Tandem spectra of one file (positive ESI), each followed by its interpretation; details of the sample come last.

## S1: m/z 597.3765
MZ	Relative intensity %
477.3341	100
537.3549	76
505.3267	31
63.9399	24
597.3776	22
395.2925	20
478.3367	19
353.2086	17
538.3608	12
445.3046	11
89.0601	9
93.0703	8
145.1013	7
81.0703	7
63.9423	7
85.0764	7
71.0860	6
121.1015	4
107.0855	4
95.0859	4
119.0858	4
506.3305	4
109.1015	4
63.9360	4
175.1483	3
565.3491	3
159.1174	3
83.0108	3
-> Fragments with one fitting formula: 93.0703 C7H9+, 89.0601 C4H9O2+, 85.0764 C4H9N2+, 81.0703 C6H9+, 71.0860 C5H11+. tR 402 s.

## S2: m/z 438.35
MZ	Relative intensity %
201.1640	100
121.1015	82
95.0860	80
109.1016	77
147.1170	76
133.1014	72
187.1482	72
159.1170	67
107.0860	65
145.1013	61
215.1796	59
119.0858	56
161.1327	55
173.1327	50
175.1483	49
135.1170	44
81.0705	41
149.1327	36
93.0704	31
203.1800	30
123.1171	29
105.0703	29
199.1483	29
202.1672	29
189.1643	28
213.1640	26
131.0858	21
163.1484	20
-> Fragments with one fitting formula: 173.1327 C13H17+, 163.1484 C12H19+, 161.1327 C12H17+, 159.1170 C12H15+, 149.1327 C11H17+, 131.0858 C10H11+, 119.0858 C9H11+, 109.1016 C8H13+, 107.0860 C8H11+, 105.0703 C8H9+, 95.0860 C7H11+, 93.0704 C7H9+, 81.0705 C6H9+. tR 400 s.

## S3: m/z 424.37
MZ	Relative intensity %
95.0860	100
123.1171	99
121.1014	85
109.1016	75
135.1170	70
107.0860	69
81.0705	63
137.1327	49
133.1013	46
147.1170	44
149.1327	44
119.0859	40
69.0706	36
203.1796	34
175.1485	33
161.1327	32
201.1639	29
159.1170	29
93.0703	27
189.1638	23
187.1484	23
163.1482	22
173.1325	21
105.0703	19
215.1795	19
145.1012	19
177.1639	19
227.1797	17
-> Fragments with one fitting formula: 173.1325 C13H17+, 163.1482 C12H19+, 161.1327 C12H17+, 159.1170 C12H15+, 149.1327 C11H17+, 137.1327 C10H17+, 119.0859 C9H11+, 109.1016 C8H13+, 107.0860 C8H11+, 105.0703 C8H9+, 95.0860 C7H11+, 93.0703 C7H9+, 81.0705 C6H9+, 69.0706 C5H9+. tR 403 s.

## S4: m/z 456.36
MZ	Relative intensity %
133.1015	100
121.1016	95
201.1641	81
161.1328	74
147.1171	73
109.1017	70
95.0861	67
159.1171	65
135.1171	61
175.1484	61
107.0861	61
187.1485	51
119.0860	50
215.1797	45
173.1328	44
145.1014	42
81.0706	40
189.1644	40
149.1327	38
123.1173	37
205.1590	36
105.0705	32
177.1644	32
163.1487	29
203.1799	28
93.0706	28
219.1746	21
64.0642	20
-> Fragments with one fitting formula: 173.1328 C13H17+, 163.1487 C12H19+, 161.1328 C12H17+, 159.1171 C12H15+, 149.1327 C11H17+, 119.0860 C9H11+, 109.1017 C8H13+, 107.0861 C8H11+, 105.0705 C8H9+, 95.0861 C7H11+, 93.0706 C7H9+, 81.0706 C6H9+. tR 399 s.

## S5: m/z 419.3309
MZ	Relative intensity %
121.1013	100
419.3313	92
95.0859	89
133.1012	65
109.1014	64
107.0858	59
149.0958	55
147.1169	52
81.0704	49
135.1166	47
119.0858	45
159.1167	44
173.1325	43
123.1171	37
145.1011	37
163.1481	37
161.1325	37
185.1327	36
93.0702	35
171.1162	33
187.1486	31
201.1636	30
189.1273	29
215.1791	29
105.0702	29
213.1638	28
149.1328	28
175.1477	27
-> Fragments with one fitting formula: 173.1325 C13H17+, 163.1481 C12H19+, 161.1325 C12H17+, 159.1167 C12H15+, 149.1328 C11H17+, 119.0858 C9H11+, 109.1014 C8H13+, 107.0858 C8H11+, 105.0702 C8H9+, 95.0859 C7H11+, 93.0702 C7H9+, 81.0704 C6H9+. tR 405 s.

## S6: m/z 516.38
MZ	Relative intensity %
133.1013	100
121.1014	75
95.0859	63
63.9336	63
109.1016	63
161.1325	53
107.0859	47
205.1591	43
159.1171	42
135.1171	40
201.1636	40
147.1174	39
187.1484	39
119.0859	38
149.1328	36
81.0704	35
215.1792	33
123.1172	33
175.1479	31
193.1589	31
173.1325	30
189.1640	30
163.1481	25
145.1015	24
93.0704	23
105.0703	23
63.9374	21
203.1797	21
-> Fragments with one fitting formula: 173.1325 C13H17+, 163.1481 C12H19+, 161.1325 C12H17+, 159.1171 C12H15+, 149.1328 C11H17+, 119.0859 C9H11+, 109.1016 C8H13+, 107.0859 C8H11+, 105.0703 C8H9+, 95.0859 C7H11+, 93.0704 C7H9+, 81.0704 C6H9+. tR 401 s.

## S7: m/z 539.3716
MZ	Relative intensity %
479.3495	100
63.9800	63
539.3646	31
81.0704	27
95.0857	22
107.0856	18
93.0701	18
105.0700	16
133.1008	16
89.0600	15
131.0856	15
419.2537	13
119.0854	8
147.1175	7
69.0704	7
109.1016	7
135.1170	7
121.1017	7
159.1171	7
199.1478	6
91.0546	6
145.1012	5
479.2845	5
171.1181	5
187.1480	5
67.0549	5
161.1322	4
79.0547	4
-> Fragments with one fitting formula: 159.1171 C12H15+, 131.0856 C10H11+, 119.0854 C9H11+, 109.1016 C8H13+, 107.0856 C8H11+, 105.0700 C8H9+, 95.0857 C7H11+, 93.0701 C7H9+, 91.0546 C7H7+, 89.0600 C4H9O2+, 81.0704 C6H9+, 69.0704 C5H9+. Commonly read as 89.0600 (polyethylene glycol unit), though other structures fit. tR 394 s.

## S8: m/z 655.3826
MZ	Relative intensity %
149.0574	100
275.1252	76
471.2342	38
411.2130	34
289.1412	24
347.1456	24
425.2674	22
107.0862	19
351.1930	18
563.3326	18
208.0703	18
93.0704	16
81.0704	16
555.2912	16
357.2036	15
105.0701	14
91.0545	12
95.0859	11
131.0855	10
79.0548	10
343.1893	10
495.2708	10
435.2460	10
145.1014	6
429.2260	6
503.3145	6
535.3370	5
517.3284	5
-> Fragments with one fitting formula: 131.0855 C10H11+, 107.0862 C8H11+, 105.0701 C8H9+, 95.0859 C7H11+, 93.0704 C7H9+, 91.0545 C7H7+, 81.0704 C6H9+, 79.0548 C6H7+. tR 395 s.

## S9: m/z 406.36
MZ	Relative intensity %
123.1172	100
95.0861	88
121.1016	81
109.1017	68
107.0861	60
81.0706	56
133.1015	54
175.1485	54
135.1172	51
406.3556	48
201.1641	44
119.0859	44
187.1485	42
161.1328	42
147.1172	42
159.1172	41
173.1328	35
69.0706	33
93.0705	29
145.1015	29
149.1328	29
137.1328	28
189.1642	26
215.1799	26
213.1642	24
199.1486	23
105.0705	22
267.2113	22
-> Fragments with one fitting formula: 173.1328 C13H17+, 161.1328 C12H17+, 159.1172 C12H15+, 149.1328 C11H17+, 137.1328 C10H17+, 119.0859 C9H11+, 109.1017 C8H13+, 107.0861 C8H11+, 105.0705 C8H9+, 95.0861 C7H11+, 93.0705 C7H9+, 81.0706 C6H9+, 69.0706 C5H9+. tR 403 s.

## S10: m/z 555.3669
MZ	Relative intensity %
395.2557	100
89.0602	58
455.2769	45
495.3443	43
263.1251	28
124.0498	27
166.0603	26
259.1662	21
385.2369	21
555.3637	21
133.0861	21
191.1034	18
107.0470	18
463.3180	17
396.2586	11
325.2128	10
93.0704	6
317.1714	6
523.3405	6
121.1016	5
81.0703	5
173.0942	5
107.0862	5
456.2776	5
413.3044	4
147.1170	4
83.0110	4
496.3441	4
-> Fragments with one fitting formula: 93.0704 C7H9+, 89.0602 C4H9O2+. Commonly read as 89.0602 (polyethylene glycol unit), though other structures fit. tR 395 s.

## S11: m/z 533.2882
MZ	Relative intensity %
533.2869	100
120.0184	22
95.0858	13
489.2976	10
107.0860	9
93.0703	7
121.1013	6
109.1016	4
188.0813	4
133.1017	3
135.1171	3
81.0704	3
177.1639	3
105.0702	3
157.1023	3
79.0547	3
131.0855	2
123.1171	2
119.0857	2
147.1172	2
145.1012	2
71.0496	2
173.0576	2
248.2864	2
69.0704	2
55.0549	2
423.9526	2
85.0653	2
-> Fragments with one fitting formula: 157.1023 C12H13+, 131.0855 C10H11+, 119.0857 C9H11+, 109.1016 C8H13+, 107.0860 C8H11+, 105.0702 C8H9+, 95.0858 C7H11+, 93.0703 C7H9+, 85.0653 C5H9O+, 81.0704 C6H9+, 79.0547 C6H7+, 71.0496 C4H7O+, 69.0704 C5H9+, 55.0549 C4H7+. tR 396 s.

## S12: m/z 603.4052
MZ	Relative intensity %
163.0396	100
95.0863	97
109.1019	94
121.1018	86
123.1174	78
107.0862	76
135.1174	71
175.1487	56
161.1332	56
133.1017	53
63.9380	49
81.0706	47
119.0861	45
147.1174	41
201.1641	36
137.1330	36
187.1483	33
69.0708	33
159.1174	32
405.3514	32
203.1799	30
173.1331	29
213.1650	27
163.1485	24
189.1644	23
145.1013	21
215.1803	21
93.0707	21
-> Fragments with one fitting formula: 173.1331 C13H17+, 163.1485 C12H19+, 161.1332 C12H17+, 159.1174 C12H15+, 137.1330 C10H17+, 119.0861 C9H11+, 109.1019 C8H13+, 107.0862 C8H11+, 95.0863 C7H11+, 93.0707 C7H9+, 81.0706 C6H9+, 69.0708 C5H9+. tR 407 s.

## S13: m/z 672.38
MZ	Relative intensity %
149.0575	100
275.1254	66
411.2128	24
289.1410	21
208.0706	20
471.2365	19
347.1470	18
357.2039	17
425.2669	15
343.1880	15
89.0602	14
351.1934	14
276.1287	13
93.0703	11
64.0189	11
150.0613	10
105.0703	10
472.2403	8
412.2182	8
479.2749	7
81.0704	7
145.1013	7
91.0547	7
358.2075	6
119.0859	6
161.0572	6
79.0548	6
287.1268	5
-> Fragments with one fitting formula: 119.0859 C9H11+, 105.0703 C8H9+, 93.0703 C7H9+, 91.0547 C7H7+, 89.0602 C4H9O2+, 81.0704 C6H9+, 79.0548 C6H7+, 64.0189 C4H2N+. tR 394 s.

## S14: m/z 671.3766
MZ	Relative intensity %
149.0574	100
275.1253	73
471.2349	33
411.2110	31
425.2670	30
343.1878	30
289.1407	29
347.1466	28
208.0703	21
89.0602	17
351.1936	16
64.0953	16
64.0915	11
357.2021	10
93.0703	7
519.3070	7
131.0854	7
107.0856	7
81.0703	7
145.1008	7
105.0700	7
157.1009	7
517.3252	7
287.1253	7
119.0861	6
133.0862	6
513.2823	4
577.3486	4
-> Fragments with one fitting formula: 157.1009 C12H13+, 131.0854 C10H11+, 119.0861 C9H11+, 107.0856 C8H11+, 105.0700 C8H9+, 93.0703 C7H9+, 89.0602 C4H9O2+, 81.0703 C6H9+. Commonly read as 89.0602 (polyethylene glycol unit), though other structures fit. tR 396 s.

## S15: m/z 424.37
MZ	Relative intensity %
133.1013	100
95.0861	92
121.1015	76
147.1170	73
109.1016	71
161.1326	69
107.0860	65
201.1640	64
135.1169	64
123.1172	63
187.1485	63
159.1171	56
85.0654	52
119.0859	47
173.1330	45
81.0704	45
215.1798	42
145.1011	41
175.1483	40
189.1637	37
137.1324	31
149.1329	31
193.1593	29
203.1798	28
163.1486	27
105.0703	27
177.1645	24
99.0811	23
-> Fragments with one fitting formula: 173.1330 C13H17+, 163.1486 C12H19+, 161.1326 C12H17+, 159.1171 C12H15+, 149.1329 C11H17+, 137.1324 C10H17+, 119.0859 C9H11+, 109.1016 C8H13+, 107.0860 C8H11+, 105.0703 C8H9+, 99.0811 C6H11O+, 95.0861 C7H11+, 85.0654 C5H9O+, 81.0704 C6H9+. tR 407 s.

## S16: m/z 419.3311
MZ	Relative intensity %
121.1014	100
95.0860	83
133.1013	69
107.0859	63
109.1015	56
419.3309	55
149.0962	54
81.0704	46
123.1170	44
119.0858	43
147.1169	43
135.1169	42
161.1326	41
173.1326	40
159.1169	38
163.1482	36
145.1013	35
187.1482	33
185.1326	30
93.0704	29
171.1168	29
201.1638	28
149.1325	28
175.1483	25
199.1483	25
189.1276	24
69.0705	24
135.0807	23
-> Fragments with one fitting formula: 173.1326 C13H17+, 171.1168 C13H15+, 163.1482 C12H19+, 161.1326 C12H17+, 159.1169 C12H15+, 149.1325 C11H17+, 135.0807 C9H11O+, 119.0858 C9H11+, 109.1015 C8H13+, 107.0859 C8H11+, 95.0860 C7H11+, 93.0704 C7H9+, 81.0704 C6H9+, 69.0705 C5H9+. tR 402 s.

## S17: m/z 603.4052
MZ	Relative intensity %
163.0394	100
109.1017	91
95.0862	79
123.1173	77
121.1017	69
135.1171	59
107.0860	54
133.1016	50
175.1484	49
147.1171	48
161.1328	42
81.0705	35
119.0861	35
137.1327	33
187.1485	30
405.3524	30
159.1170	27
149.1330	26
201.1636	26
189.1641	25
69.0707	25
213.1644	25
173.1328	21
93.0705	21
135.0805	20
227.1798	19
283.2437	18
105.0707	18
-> Fragments with one fitting formula: 173.1328 C13H17+, 161.1328 C12H17+, 159.1170 C12H15+, 149.1330 C11H17+, 137.1327 C10H17+, 119.0861 C9H11+, 109.1017 C8H13+, 107.0860 C8H11+, 105.0707 C8H9+, 95.0862 C7H11+, 93.0705 C7H9+, 81.0705 C6H9+, 69.0707 C5H9+. tR 403 s.

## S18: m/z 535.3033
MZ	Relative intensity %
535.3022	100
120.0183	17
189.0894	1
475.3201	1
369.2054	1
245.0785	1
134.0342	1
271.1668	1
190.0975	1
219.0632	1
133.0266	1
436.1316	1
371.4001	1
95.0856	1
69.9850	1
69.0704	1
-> Not annotated. tR 402 s.

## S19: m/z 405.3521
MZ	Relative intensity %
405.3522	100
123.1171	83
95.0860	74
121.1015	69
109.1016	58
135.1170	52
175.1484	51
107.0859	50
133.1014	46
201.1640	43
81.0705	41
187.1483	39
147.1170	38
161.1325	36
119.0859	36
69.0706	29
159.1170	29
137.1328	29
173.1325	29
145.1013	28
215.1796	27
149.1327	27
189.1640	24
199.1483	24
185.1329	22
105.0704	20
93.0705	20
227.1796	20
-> Fragments with one fitting formula: 173.1325 C13H17+, 161.1325 C12H17+, 159.1170 C12H15+, 149.1327 C11H17+, 137.1328 C10H17+, 119.0859 C9H11+, 109.1016 C8H13+, 107.0859 C8H11+, 105.0704 C8H9+, 95.0860 C7H11+, 93.0705 C7H9+, 81.0705 C6H9+, 69.0706 C5H9+. tR 403 s.

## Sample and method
Source: Euphorbiaceae
Instrument: Q-Exactive Plus
Preparation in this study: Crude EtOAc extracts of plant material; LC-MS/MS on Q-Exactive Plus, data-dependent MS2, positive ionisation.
Extract: ethyl acetate
Material: plant crude extract
Setting: New Caledonia
Method: Q-Exactive Plus, ddMS2, positive mode
Data set: New Caledonian Euphorbiaceae part2
